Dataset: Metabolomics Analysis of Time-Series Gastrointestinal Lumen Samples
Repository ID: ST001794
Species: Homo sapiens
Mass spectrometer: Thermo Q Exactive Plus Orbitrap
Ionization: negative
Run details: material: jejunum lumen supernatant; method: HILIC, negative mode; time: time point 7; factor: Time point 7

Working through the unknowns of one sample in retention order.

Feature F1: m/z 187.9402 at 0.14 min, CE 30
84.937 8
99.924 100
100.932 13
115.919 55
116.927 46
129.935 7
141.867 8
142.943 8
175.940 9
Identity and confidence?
Likely inorganic or metal-containing ion.

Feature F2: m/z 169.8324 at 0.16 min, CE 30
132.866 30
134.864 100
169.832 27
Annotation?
Likely inorganic or metal-containing ion. A better scan would help confirm this.

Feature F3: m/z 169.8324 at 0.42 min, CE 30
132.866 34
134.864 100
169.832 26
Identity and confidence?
Likely inorganic or metal-containing ion. A better scan would help confirm this.

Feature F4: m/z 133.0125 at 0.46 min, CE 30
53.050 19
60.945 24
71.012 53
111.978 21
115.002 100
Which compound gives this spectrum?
Tentative composition C4H5O5-. The spectrum may be mixed.
Fragment ions: 115.002 C4H3O4- (H2O lost) | 71.012 C3H3O2- (CH2O3 lost)

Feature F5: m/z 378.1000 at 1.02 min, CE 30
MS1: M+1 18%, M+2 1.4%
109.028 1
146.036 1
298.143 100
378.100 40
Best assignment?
Tentative composition C18H20NO6S-.
Fragment ions: 378.100 C18H20NO6S- (precursor) | 298.143 C18H20NO3- (SO3 lost)

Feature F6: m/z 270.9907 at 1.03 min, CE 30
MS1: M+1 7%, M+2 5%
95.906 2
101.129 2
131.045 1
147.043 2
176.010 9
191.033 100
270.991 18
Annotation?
Tentative composition C10H7O7S-.
Fragment ions: 270.991 C10H7O7S- (precursor) | 191.033 C10H7O4- (SO3 lost)

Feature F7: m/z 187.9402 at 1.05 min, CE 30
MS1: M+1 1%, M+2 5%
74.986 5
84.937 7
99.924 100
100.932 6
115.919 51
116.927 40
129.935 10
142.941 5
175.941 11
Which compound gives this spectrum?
Likely inorganic or metal-containing ion.

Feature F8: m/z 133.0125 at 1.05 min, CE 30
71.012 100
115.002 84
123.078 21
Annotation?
Tentative composition C4H5O5-. The spectrum may be mixed.
Fragment ions: 115.002 C4H3O4- (H2O lost) | 71.012 C3H3O2- (CH2O3 lost)

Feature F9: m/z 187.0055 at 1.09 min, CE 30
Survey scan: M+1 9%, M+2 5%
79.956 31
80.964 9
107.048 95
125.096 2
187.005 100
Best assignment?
Likely p-Cresol sulfate, Cc1ccc(OS(=O)(=O)O)cc1 (C7H8O4S, [M-H]-). Class: Organic sulfuric acids and derivatives.
Fragment ions: 187.005 C7H7O4S- (precursor) | 107.048 C7H7O- from *Oc1ccc(C)cc1 | 80.964 HO3S- (C7H6O lost)
Chance of each structure for C7H8O4S [M-H]-: 0.74 p-Cresol sulfate, Cc1ccc(OS(=O)(=O)O)cc1 | 0.05 o-cresol sulfate, Cc1ccccc1OS(=O)(=O)O | 0.21 none of these

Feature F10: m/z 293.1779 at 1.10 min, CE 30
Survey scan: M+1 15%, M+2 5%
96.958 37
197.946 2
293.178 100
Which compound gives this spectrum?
Tentatively Myristyl sulfate, CCCCCCCCCCCCCCOS(=O)(=O)O or a related isomer (C14H30O4S, [M-H]-). Class: Organic sulfuric acids and derivatives. A better scan would help confirm this.
Fragment ions: 293.178 C14H29O4S- (precursor) | 96.958 HO4S- (C14H28 lost)
Chance of each structure for C14H30O4S [M-H]-: 0.54 Myristyl sulfate, CCCCCCCCCCCCCCOS(=O)(=O)O | 0.21 sodium-tetradecyl-sulfate, CCCCC(CC)CCC(CC(C)C)OS(=O)(=O)O | 0.25 none of these

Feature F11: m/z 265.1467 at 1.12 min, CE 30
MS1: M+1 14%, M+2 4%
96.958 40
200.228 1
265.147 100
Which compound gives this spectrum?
Tentatively Dodecyl sulfate, CCCCCCCCCCCCOS(=O)(=O)O or a related isomer (C12H26O4S, [M-H]-). Class: Organic sulfuric acids and derivatives. A better scan would help confirm this.
Fragment ions: 265.147 C12H25O4S- (precursor) | 96.958 HO4S- (C12H24 lost)
Chance of each structure for C12H26O4S [M-H]-: 0.69 Dodecyl sulfate, CCCCCCCCCCCCOS(=O)(=O)O | 0.31 none of these

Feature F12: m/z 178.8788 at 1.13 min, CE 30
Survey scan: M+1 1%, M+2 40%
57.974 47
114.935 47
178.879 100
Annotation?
Likely inorganic or metal-containing ion. A better scan would help confirm this.

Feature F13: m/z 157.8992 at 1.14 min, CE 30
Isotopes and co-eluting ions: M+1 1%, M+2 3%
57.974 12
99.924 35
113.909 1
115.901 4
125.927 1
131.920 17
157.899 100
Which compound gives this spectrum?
Likely inorganic or metal-containing ion.

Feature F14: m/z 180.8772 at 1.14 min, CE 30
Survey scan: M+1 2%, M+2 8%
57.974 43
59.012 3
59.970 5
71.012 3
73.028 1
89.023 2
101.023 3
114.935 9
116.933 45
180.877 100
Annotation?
Likely inorganic or metal-containing ion.

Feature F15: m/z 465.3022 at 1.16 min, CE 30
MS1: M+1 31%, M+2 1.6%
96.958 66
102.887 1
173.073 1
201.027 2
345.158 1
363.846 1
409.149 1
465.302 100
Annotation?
[M-H]- of C27H46O4S; best candidate, uncertain: cholesterol sulfate, CC(C)CCCC(C)C1CCC2C3CC=C4CC(OS(=O)(=O)O)CCC4(C)C3CCC12C. Class: Steroids and steroid derivatives.
Fragment ions: 465.302 C27H45O4S- (precursor) | 96.958 HO4S-
Chance of each structure for C27H46O4S [M-H]-: 0.56 cholesterol sulfate, CC(C)CCCC(C)C1CCC2C3CC=C4CC(OS(=O)(=O)O)CCC4(C)C3CCC12C | 0.05 CC(CCC(C)(C)C)C1CCC2C3CC=C4CC(OS(=O)(=O)O)CCC4(C)C3CCC12C | 0.39 none of these

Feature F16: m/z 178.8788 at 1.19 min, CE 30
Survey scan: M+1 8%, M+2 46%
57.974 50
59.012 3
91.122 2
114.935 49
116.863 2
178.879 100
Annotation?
Likely inorganic or metal-containing ion.

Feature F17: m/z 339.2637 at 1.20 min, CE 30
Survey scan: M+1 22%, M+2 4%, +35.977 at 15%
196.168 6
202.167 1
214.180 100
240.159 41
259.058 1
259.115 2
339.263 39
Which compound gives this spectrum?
[M-H]- of C19H36N2O3; probably CUDA (internal standard), O=C(O)CCCCCCCCCCCNC(=O)NC1CCCCC1 or a near isomer.
Fragment ions: 339.263 C19H35N2O3- (precursor) | 240.159 C13H22NO3- (C6H13N lost) | 214.180 C12H24NO2- (C7H11NO lost) | 196.168 C12H22NO- (C7H13NO2 lost)
Chance of each structure for C19H36N2O3 [M-H]-: 0.75 CUDA (internal standard), O=C(O)CCCCCCCCCCCNC(=O)NC1CCCCC1 | 0.25 none of these

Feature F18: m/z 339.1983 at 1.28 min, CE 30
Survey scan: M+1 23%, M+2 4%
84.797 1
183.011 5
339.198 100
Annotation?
Ion C19H31O3S-, likely [M-H]- of C19H32O3S; structure open. A better scan would help confirm this.
Fragment ions: 339.198 C19H31O3S- (precursor) | 183.011 C8H7O3S- (C11H24 lost)
Chance of each structure for C19H32O3S [M-H]-: 0.34 4-tridecylbenzenesulfonic acid, CCCCCCCCCCCCCc1ccc(S(=O)(=O)O)cc1 | 0.03 4-tridecan-3-ylbenzenesulfonic acid, CCCCCCCCCCC(CC)c1ccc(S(=O)(=O)O)cc1 | 0.63 none of these

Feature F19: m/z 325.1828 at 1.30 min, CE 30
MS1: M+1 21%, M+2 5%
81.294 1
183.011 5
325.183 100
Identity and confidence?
Ion C18H29O3S-, likely [M-H]- of C18H30O3S; structure open. Class: Benzene and substituted derivatives. A better scan would help confirm this.
Fragment ions: 325.183 C18H29O3S- (precursor) | 183.011 C8H7O3S- (C10H22 lost)
Chance of each structure for C18H30O3S [M-H]-: 0.30 Dodecylbenzenesulfonic acid, CCCCCCCCCCCCc1ccc(S(=O)(=O)O)cc1 | 0.08 4-dodecan-2-ylbenzenesulfonic acid, CCCCCCCCCCC(C)c1ccc(S(=O)(=O)O)cc1 | 0.06 4-dodecan-3-ylbenzenesulfonic acid, CCCCCCCCCC(CC)c1ccc(S(=O)(=O)O)cc1 | 0.05 4-(4,6,8-trimethylnonan-2-yl)benzenesulfonic acid, CC(C)CC(C)CC(C)CC(C)c1ccc(S(=O)(=O)O)cc1 | 0.04 3-dodecylbenzenesulfonic acid, CCCCCCCCCCCCc1cccc(S(=O)(=O)O)c1 | 0.47 none of these

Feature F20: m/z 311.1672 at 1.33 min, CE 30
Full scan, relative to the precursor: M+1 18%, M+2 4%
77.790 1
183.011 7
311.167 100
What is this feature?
Ion C17H27O3S-, likely [M-H]- of C17H28O3S; structure open. Class: Benzene and substituted derivatives. A better scan would help confirm this.
Fragment ions: 311.167 C17H27O3S- (precursor) | 183.011 C8H7O3S- (C9H20 lost)
Chance of each structure for C17H28O3S [M-H]-: 0.17 4-undecan-2-ylbenzenesulfonic acid, CCCCCCCCCC(C)c1ccc(S(=O)(=O)O)cc1 | 0.83 none of these

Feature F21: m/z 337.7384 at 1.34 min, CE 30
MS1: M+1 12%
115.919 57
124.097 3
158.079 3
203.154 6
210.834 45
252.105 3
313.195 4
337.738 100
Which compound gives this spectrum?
Likely inorganic or metal-containing ion. A better scan would help confirm this.

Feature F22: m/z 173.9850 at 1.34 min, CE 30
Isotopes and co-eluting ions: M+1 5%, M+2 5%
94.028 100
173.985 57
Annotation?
Ion C5H4NO4S-, likely [M-H]- of C5H5NO4S; structure open. A better scan would help confirm this.
Fragment ions: 173.985 C5H4NO4S- (precursor) | 94.028 C5H4NO- (SO3 lost)

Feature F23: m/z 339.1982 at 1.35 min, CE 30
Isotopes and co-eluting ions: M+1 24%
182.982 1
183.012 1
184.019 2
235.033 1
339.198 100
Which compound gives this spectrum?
Tentative composition C19H31O3S-. A better scan would help confirm this.

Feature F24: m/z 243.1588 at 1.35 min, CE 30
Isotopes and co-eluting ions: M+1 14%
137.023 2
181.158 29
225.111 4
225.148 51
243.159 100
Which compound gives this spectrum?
[M-H]- of C13H24O4; probably Brassylic acid, O=C(O)CCCCCCCCCCCC(=O)O or a near isomer. Class: Fatty Acyls.
Fragment ions: 243.159 C13H23O4- (precursor) | 225.148 C13H21O3- (H2O lost) | 181.158 C12H21O- (CH2O3 lost)
Chance of each structure for C13H24O4 [M-H]-: 0.86 Brassylic acid, O=C(O)CCCCCCCCCCCC(=O)O | 0.14 none of these

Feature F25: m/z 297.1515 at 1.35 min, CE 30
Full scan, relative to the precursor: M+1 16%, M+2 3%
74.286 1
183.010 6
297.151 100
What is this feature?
Ion C16H25O3S-, likely [M-H]- of C16H26O3S; structure open. Class: Benzene and substituted derivatives. A better scan would help confirm this.
Fragment ions: 297.151 C16H25O3S- (precursor) | 183.010 C8H7O3S- (C8H18 lost)
Chance of each structure for C16H26O3S [M-H]-: 0.17 4-decan-3-ylbenzenesulfonic acid, CCCCCCCC(CC)c1ccc(S(=O)(=O)O)cc1 | 0.06 4-decan-2-ylbenzenesulfonic acid, CCCCCCCCC(C)c1ccc(S(=O)(=O)O)cc1 | 0.04 4-decylbenzenesulfonic acid, CCCCCCCCCCc1ccc(S(=O)(=O)O)cc1 | 0.04 4-decan-5-ylbenzenesulfonic acid, CCCCCC(CCCC)c1ccc(S(=O)(=O)O)cc1 | 0.03 C10-LAS, CCCCCCC(CCC)c1ccc(S(=O)(=O)O)cc1 | 0.66 none of these

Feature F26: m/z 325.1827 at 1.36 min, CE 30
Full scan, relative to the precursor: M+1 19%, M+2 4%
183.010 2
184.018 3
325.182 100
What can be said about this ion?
Tentatively 4-dodecan-2-ylbenzenesulfonic acid, CCCCCCCCCCC(C)c1ccc(S(=O)(=O)O)cc1 or a related isomer (C18H30O3S, [M-H]-). Class: Benzene and substituted derivatives.
Fragment ions: 325.182 C18H29O3S- (precursor) | 183.010 C8H7O3S- (C10H22 lost)
Chance of each structure for C18H30O3S [M-H]-: 0.38 4-dodecan-2-ylbenzenesulfonic acid, CCCCCCCCCCC(C)c1ccc(S(=O)(=O)O)cc1 | 0.10 4-dodecan-3-ylbenzenesulfonic acid, CCCCCCCCCC(CC)c1ccc(S(=O)(=O)O)cc1 | 0.52 none of these

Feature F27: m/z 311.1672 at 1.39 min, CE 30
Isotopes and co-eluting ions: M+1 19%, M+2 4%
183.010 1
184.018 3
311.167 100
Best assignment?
Ion C17H27O3S-, likely [M-H]- of C17H28O3S; structure open. Class: Benzene and substituted derivatives. A better scan would help confirm this.
Fragment ions: 311.167 C17H27O3S- (precursor) | 183.010 C8H7O3S- (C9H20 lost)
Chance of each structure for C17H28O3S [M-H]-: 0.17 4-undecan-2-ylbenzenesulfonic acid, CCCCCCCCCC(C)c1ccc(S(=O)(=O)O)cc1 | 0.83 none of these

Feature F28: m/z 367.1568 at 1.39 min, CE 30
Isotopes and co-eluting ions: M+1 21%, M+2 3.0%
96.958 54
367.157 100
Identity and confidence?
[M-H]- of C19H28O5S; best candidate, uncertain: dehydroepiandrosterone sulfate, CC12CCC3C(CC=C4CC(OS(=O)(=O)O)CCC43C)C1CCC2=O. Class: Steroids and steroid derivatives. A better scan would help confirm this.
Fragment ions: 367.157 C19H27O5S- (precursor) | 96.958 HO4S-
Chance of each structure for C19H28O5S [M-H]-: 0.54 dehydroepiandrosterone sulfate, CC12CCC3C(CC=C4CC(OS(=O)(=O)O)CCC43C)C1CCC2=O | 0.09 CC1CC2C(CC=C3CC(OS(=O)(=O)O)CCC32C)C2CCC(=O)C12 | 0.05 testosterone sulfate, CC12CCC(=O)C=C1CCC1C2CCC2(C)C(OS(=O)(=O)O)CCC12 | 0.32 none of these

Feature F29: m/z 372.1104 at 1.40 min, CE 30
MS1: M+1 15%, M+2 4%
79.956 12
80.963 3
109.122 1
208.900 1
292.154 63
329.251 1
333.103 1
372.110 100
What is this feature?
Ion C16H22NO7S-, likely [M-H]- of C16H23NO7S; structure open.
Fragment ions: 372.110 C16H22NO7S- (precursor) | 292.154 C16H22NO4- (SO3 lost) | 80.963 HO3S-

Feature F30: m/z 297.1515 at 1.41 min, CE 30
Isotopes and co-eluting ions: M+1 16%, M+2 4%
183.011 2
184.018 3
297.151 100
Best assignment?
Tentatively 4-decan-3-ylbenzenesulfonic acid, CCCCCCCC(CC)c1ccc(S(=O)(=O)O)cc1 or a related isomer (C16H26O3S, [M-H]-). Class: Benzene and substituted derivatives.
Fragment ions: 297.151 C16H25O3S- (precursor) | 183.011 C8H7O3S- (C8H18 lost)
Chance of each structure for C16H26O3S [M-H]-: 0.23 4-decan-2-ylbenzenesulfonic acid, CCCCCCCCC(C)c1ccc(S(=O)(=O)O)cc1 | 0.06 4-decan-3-ylbenzenesulfonic acid, CCCCCCCC(CC)c1ccc(S(=O)(=O)O)cc1 | 0.04 C10-LAS, CCCCCCC(CCC)c1ccc(S(=O)(=O)O)cc1 | 0.04 4-decan-5-ylbenzenesulfonic acid, CCCCCC(CCCC)c1ccc(S(=O)(=O)O)cc1 | 0.63 none of these
